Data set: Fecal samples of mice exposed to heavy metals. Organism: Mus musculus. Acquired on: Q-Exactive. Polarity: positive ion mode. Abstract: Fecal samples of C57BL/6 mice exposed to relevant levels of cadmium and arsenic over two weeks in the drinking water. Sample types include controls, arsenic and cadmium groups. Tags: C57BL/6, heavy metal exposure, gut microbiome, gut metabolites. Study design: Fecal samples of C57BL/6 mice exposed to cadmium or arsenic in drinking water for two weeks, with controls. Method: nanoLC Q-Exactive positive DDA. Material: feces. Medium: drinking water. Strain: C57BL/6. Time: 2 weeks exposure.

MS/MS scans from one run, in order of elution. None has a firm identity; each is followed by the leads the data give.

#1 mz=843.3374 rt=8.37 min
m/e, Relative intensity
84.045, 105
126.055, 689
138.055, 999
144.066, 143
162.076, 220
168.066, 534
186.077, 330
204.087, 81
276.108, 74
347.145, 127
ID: Fragments with one fitting formula: 144.066 C6H10NO3+, 84.045 C4H6NO+. No formula scored well. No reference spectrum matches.

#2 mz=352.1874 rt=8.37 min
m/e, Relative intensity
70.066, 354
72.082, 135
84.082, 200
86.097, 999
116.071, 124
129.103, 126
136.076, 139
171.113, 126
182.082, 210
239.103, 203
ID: [M+H]+ of C17H25N3O5; a weak lead is Gly-Ile-Tyr, CCC(C)C(NC(=O)CN)C(=O)NC(Cc1ccc(O)cc1)C(=O)O or something close to it.
Peak formulas, by exact mass: 70.066 C4H8N+ | 72.082 C4H10N+ | 84.082 C5H10N+ | 86.097 C5H12N+ | 116.071 C5H10NO2+ | 129.103 C6H13N2O+ | 136.076 C8H10NO+ | 171.113 C8H15N2O2+ | 182.082 C9H12NO3+ | 239.103 C11H15N2O4+
Ranked candidates for C17H25N3O5 [M+H]+: 7% Gly-Leu-Tyr, CC(C)CC(NC(=O)CN)C(=O)NC(Cc1ccc(O)cc1)C(=O)O | 6% Gly-Ile-Tyr, CCC(C)C(NC(=O)CN)C(=O)NC(Cc1ccc(O)cc1)C(=O)O | 6% Ile-Gly-Tyr, CCC(C)C(N)C(=O)NCC(=O)NC(Cc1ccc(O)cc1)C(=O)O | 5% Leu-Gly-Tyr, CC(C)CC(N)C(=O)NCC(=O)NC(Cc1ccc(O)cc1)C(=O)O | 76% not listed

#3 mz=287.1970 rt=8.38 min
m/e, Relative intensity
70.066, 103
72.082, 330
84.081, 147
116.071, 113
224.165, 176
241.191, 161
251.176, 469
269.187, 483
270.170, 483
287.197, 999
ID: Tentatively the lipid FA 10:2;O3 amide of putrescine (C14H26N2O4, [M+H]+).
Peak formulas, by exact mass: 70.066 C4H8N+ | 72.082 C4H10N+ | 84.081 C5H10N+ | 116.071 C5H10NO2+ | 224.165 C13H22NO2+ | 241.191 C13H25N2O2+ | 251.176 C14H23N2O2+ | 269.187 C14H25N2O3+ | 270.170 C14H24NO4+ | 287.197 precursor

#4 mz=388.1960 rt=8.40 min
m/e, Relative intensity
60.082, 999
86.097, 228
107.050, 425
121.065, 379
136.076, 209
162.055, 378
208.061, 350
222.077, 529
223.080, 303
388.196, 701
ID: C21H27N2O5+; most likely C21H27N2O5 as [M]+. No structure assigned. The selected precursor is its M+1 isotope peak.

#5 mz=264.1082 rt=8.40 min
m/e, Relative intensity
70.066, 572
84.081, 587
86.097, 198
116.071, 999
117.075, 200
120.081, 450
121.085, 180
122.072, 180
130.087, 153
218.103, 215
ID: Mass differences fit CH2O2 to 218.103. Tentative formulas, best first: C10H18NO7+ (82% of fragment height). If right, neutral C10H17NO7, [M+H]+. Assuming C10H18NO7+: fragment formulas: 218.103 C9H16NO5+, 130.087 C6H12NO2+, 120.081 C8H10N+, 116.071 C5H10NO2+, 86.097 C5H12N+, 84.081 C5H10N+, 70.066 C4H8N+. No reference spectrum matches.

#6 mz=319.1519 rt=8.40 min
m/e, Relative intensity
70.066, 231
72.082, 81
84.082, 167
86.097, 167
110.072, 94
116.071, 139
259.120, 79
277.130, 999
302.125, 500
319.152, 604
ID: Best ion formula, uncertain: C14H19N6O3+. This scan alone may not settle the call.
Peak formulas, by exact mass: 70.066 C4H8N+ | 72.082 C4H10N+ | 84.082 C5H10N+ | 86.097 C5H12N+ | 110.072 C5H8N3+ | 116.071 C5H10NO2+ | 259.120 C13H15N4O2+ | 277.130 C13H17N4O3+ | 302.125 C14H16N5O3+ | 319.152 precursor

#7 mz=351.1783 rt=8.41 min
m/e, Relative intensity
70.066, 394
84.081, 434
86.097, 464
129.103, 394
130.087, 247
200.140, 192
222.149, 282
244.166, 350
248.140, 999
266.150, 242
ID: Best ion formula, uncertain: C14H27N2O8+. This spectrum alone may not be enough to confirm it.
Peak formulas, by exact mass: 70.066 C4H8N+ | 84.081 C5H10N+ | 86.097 C5H12N+ | 129.103 C6H13N2O+ | 130.087 C6H12NO2+ | 222.149 C13H20NO2+

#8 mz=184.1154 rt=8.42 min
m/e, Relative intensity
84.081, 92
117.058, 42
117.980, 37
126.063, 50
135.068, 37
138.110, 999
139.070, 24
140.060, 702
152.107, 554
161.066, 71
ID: Mass differences fit CH2O2 to 138.110. Fragments with one fitting formula: 84.081 C5H10N+. No formula scored well. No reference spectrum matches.

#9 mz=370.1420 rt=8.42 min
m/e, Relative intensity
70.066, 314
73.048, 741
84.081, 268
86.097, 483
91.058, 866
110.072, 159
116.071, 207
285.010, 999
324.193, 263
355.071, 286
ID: Fragments with one fitting formula: 116.071 C5H10NO2+, 86.097 C5H12N+, 84.081 C5H10N+, 70.066 C4H8N+. No formula scored well. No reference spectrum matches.

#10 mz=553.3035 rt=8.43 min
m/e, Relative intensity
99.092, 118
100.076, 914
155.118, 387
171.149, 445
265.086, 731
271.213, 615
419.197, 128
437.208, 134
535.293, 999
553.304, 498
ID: Mass differences fit H2O to 535.293. Fragments with one fitting formula: 99.092 C5H11N2+. Tentative formulas, best first: C30H41N4O6+ (97% of fragment height). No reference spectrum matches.

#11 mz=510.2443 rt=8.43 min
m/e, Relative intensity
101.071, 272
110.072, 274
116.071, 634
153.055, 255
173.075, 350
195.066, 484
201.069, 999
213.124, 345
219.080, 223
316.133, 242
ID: Fragments with one fitting formula: 116.071 C5H10NO2+, 101.071 C4H9N2O+. No formula scored well. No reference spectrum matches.

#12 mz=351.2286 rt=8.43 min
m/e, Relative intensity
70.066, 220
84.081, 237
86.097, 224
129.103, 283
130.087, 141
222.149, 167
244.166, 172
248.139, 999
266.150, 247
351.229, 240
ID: Fragments with one fitting formula: 86.097 C5H12N+, 84.081 C5H10N+, 70.066 C4H8N+. No formula scored well. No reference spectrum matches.

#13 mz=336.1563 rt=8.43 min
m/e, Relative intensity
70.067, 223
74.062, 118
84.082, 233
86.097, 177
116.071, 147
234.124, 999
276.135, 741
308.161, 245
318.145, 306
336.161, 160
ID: C16H22N3O5+; most likely C16H21N3O5 as [M+H]+. No structure assigned.
Peak formulas, by exact mass: 86.097 C5H12N+ | 116.071 C5H10NO2+ | 234.124 C12H16N3O2+ | 276.135 C14H18N3O3+ | 308.161 C15H22N3O4+ | 318.145 C16H20N3O4+

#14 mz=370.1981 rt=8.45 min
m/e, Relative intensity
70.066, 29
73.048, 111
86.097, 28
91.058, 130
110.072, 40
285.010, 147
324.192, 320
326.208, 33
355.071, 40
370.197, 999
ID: Mass differences fit CO2 to 326.208, CH2O2 to 324.192. Fragments with one fitting formula: 86.097 C5H12N+, 70.066 C4H8N+. No formula scored well. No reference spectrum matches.

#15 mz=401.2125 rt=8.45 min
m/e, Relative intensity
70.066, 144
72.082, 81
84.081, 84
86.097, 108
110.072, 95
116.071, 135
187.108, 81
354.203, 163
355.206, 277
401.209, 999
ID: Fragments with one fitting formula: 116.071 C5H10NO2+, 86.097 C5H12N+, 84.081 C5H10N+, 72.082 C4H10N+, 70.066 C4H8N+. No formula scored well. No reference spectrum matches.

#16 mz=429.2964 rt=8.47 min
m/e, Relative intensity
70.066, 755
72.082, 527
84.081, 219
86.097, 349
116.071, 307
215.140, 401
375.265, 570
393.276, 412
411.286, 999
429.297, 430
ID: C22H41N2O6+; most likely C22H40N2O6 as [M+H]+. No structure assigned.
Peak formulas, by exact mass: 70.066 C4H8N+ | 72.082 C4H10N+ | 84.081 C5H10N+ | 86.097 C5H12N+ | 116.071 C5H10NO2+ | 215.140 C10H19N2O3+ | 375.265 C22H35N2O3+ | 393.276 C22H37N2O4+ | 411.286 C22H39N2O5+ | 429.297 precursor

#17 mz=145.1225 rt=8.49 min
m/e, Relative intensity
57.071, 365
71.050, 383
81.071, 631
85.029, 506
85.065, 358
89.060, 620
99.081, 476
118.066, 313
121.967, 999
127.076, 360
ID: C8H17O2+; most likely C8H16O2 as [M+H]+. No structure assigned.
Peak formulas, by exact mass: 57.071 C4H9+ | 71.050 C4H7O+ | 81.071 C6H9+ | 85.065 C5H9O+ | 99.081 C6H11O+
Ranked candidates for C8H16O2 [M+H]+: 25% octanoate, CCCCCCCC(=O)O | 5% 5-Methylheptanoic acid, CCC(C)CCCC(=O)O | 70% not listed

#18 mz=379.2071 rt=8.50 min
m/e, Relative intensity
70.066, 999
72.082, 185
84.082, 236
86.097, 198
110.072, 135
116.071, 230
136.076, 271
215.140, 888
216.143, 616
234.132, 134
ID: Fragments with one fitting formula: 116.071 C5H10NO2+, 86.097 C5H12N+, 84.082 C5H10N+, 72.082 C4H10N+, 70.066 C4H8N+. No formula scored well. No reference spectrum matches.

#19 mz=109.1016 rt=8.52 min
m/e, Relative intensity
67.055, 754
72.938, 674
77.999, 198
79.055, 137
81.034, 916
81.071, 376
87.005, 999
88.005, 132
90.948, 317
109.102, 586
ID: Ion formula C8H13+; adduct and structure open. Much of the strong signal is not assigned to this ion.

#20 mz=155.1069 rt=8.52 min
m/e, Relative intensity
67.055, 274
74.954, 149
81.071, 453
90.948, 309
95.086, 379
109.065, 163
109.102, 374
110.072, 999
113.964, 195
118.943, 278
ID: C9H15O2+; most likely C9H14O2 as [M+H]+. No structure assigned.

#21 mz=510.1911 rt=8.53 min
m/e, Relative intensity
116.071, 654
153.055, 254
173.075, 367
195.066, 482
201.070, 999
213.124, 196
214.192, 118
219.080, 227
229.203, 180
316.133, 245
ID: Best ion formula, uncertain: C22H29N4O10+. The selected precursor is its M+1 isotope peak.

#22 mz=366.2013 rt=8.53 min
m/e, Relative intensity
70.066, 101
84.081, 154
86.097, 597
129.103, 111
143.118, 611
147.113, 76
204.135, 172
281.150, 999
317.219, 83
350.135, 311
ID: C18H28N3O5+; most likely C18H27N3O5 as [M+H]+. No structure assigned.
Peak formulas, by exact mass: 70.066 C4H8N+ | 84.081 C5H10N+ | 86.097 C5H12N+ | 129.103 C6H13N2O+ | 143.118 C7H15N2O+ | 147.113 C6H15N2O2+ | 204.135 C8H18N3O3+ | 281.150 C14H21N2O4+

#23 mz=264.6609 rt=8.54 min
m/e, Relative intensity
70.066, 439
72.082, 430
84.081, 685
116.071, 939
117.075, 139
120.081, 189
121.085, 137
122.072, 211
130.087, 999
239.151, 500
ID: No formula scored well. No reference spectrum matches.

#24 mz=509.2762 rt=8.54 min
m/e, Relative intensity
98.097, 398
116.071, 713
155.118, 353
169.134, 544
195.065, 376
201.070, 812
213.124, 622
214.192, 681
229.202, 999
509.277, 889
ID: C28H37N4O5+; most likely C28H36N4O5 as [M+H]+. No structure assigned. This scan alone may not settle the call.
Peak formulas, by exact mass: 98.097 C6H12N+ | 116.071 C5H10NO2+ | 155.118 C8H15N2O+ | 169.134 C9H17N2O+ | 195.065 C10H11O4+ | 201.070 C16H9+ | 213.124 C10H17N2O3+ | 214.192 C11H24N3O+ | 229.202 C11H25N4O+ | 509.277 precursor

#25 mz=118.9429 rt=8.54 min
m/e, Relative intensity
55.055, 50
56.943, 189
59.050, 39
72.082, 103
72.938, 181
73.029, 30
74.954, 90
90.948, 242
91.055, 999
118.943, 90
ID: Reads as iron adduct ion (FeCH3O3+).

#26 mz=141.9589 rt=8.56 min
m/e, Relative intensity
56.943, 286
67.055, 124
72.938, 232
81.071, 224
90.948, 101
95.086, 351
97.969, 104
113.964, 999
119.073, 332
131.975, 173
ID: Reads as iron adduct ion (FeC3H4NO2+).

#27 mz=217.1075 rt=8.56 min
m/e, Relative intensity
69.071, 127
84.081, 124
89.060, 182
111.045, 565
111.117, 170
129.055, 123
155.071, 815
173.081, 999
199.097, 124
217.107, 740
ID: Mass differences fit H2O to 199.097. Fragments with one fitting formula: 111.117 C8H15+, 89.060 C4H9O2+, 84.081 C5H10N+, 69.071 C5H9+. No formula scored well. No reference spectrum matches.

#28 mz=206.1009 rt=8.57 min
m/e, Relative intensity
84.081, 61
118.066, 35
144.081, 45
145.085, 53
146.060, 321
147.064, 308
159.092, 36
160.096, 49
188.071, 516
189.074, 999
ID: Ion formula C11H13N2O2+; adduct and structure open. The selected precursor is its M+1 isotope peak.

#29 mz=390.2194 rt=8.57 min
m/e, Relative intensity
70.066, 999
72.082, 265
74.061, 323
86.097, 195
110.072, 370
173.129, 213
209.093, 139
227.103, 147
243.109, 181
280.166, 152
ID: Fragments with one fitting formula: 86.097 C5H12N+, 74.061 C3H8NO+, 72.082 C4H10N+, 70.066 C4H8N+. No formula scored well. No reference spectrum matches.

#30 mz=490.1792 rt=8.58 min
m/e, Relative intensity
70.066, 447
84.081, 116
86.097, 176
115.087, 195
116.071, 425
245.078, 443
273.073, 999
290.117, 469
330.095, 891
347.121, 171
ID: Fragments with one fitting formula: 116.071 C5H10NO2+, 115.087 C5H11N2O+, 86.097 C5H12N+, 84.081 C5H10N+, 70.066 C4H8N+. No formula scored well. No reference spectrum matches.

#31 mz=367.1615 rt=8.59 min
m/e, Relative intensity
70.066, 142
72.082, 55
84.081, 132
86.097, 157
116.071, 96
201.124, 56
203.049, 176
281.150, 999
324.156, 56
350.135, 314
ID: Mass differences fit NH3 to 350.135. Tentative formulas, best first: C16H23N4O6+ (97% of fragment height). Assuming C16H23N4O6+: peaks explained: 350.135 C16H20N3O6+, 324.156 C15H22N3O5+, 281.150 C14H21N2O4+, 201.124 C9H17N2O3+, 116.071 C5H10NO2+, 86.097 C5H12N+, 84.081 C5H10N+, 72.082 C4H10N+, 70.066 C4H8N+. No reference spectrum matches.

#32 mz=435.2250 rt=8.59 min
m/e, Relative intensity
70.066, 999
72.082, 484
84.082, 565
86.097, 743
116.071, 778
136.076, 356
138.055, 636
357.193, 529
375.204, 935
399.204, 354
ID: Best ion formula, uncertain: C21H31N4O6+. Another ion of the same compound would help confirm this.
Peak formulas, by exact mass: 70.066 C4H8N+ | 72.082 C4H10N+ | 84.082 C5H10N+ | 86.097 C5H12N+ | 116.071 C5H10NO2+ | 136.076 C8H10NO+ | 138.055 C7H8NO2+ | 357.193 C19H25N4O3+ | 375.204 C19H27N4O4+ | 399.204 C21H27N4O4+

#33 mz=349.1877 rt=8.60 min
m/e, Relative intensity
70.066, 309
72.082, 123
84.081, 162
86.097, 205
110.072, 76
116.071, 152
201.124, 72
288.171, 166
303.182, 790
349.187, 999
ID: Mass differences fit CH2O2 to 303.182. Tentative formulas, best first: C17H25N4O4+ (97% of fragment height). If right, neutral C17H24N4O4, [M+H]+. Assuming C17H25N4O4+: assigned ions: 303.182 C16H23N4O2+, 288.171 C16H22N3O2+, 201.124 C9H17N2O3+, 116.071 C5H10NO2+, 110.072 C5H8N3+, 86.097 C5H12N+, 84.081 C5H10N+, 72.082 C4H10N+, 70.066 C4H8N+. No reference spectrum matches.

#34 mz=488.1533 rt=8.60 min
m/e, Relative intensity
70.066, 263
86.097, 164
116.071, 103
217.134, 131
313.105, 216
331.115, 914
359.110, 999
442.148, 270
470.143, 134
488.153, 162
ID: Best ion formula, uncertain: C20H22N7O8+.
Peak formulas, by exact mass: 70.066 C4H8N+ | 86.097 C5H12N+ | 116.071 C5H10NO2+ | 217.134 C13H17N2O+ | 359.110 C15H15N6O5+ | 442.148 C19H20N7O6+ | 470.143 C20H20N7O7+ | 488.153 precursor
